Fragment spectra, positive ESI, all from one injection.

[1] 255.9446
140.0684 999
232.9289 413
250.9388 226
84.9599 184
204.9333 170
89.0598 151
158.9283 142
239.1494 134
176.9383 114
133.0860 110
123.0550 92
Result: Reads as inorganic or metal-containing ion. Retention 4.3 min.

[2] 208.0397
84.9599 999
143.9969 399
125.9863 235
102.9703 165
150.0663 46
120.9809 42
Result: Reads as calcium adduct ion (CaC7H10N3O2+). Retention 4.3 min.

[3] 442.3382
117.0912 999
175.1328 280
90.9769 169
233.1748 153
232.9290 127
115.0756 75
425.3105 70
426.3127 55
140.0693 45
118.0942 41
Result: [M+NH4]+ of C21H44O8; probably PPG (7), CC(O)COC(C)COC(C)COC(C)COC(C)COC(C)COC(C)CO or a near isomer. Likely class: Organooxygen compounds. Retention 4.6 min.
Ranked candidates for C21H44O8 [M+NH4]+: PPG (7), CC(O)COC(C)COC(C)COC(C)COC(C)COC(C)COC(C)CO 0.37 | CC(O)COCC(C)OCC(C)OCC(C)OCC(C)OCC(C)OCC(C)O 0.04 | not listed 0.59
Peak assignments: 115.0756 C6H11O2+ | 117.0912 C6H13O2+ | 175.1328 C9H19O3+ | 233.1748 C12H25O4+ | 425.3105 C21H45O8+ (loss of NH3)

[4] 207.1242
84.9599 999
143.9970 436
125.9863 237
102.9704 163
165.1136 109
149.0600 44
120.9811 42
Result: Tentative composition C10H15N4O+. The call may need more than this one scan. Some main peaks are unassigned, so the spectrum may be mixed. Retention 4.7 min.

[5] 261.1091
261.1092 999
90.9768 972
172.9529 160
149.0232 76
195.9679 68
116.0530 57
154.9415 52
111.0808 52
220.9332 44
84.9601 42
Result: Reads as inorganic or metal-containing ion. Retention 4.6 min.

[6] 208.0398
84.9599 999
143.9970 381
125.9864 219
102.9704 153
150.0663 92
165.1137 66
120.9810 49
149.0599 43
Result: Reads as calcium adduct ion (CaC7H10N3O2+). Retention 4.7 min.

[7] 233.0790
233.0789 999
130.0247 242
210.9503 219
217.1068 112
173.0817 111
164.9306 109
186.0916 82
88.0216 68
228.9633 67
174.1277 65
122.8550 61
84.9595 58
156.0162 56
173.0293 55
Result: Reads as inorganic or metal-containing ion. A better scan would help confirm this. Retention 4.4 min.

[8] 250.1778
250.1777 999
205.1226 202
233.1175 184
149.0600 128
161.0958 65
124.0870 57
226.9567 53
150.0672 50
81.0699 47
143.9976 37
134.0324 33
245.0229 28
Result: Tentative composition C13H25NNaO2+. Another ion of the same compound would help confirm this. Retention 4.7 min.

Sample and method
Mass spectrometer: Q Exactive
Sample metadata: method: C18 UHPLC, Q Exactive, positive mode; run type: blank
Dataset: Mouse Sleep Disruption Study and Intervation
